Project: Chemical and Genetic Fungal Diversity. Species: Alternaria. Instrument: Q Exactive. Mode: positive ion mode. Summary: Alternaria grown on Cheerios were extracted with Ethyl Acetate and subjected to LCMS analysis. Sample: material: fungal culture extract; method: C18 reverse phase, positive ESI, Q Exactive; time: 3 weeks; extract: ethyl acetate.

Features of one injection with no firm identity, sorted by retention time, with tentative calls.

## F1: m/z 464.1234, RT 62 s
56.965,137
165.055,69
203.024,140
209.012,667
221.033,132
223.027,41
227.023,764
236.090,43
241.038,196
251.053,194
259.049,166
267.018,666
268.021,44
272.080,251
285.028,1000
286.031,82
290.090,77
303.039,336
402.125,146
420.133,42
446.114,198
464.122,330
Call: Precursor loses H2O to 446.114. Formula: undetermined. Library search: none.

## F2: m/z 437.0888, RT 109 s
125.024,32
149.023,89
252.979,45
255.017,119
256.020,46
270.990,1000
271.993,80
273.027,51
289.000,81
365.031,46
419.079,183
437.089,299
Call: Precursor loses H2O to 419.079. Formula candidates: C19H18N4NaO5S+ (97% of fragment height). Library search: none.

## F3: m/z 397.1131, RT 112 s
69.070,56 (C5H9+)
81.070,92 (C6H9+)
109.101,63 (C8H13+)
121.101,32
135.117,36
147.117,75 (C11H15+)
151.073,134
153.055,87 (C8H9O3+)
161.133,93 (C12H17+)
165.089,35
175.148,36
181.050,1000 (C9H9O4+)
182.053,32
183.099,35
195.099,65
198.112,91
199.060,522 (C9H11O5+ loss of C9H10O5)
255.018,100
Call: Best ion formula, uncertain: C18H21O10+.
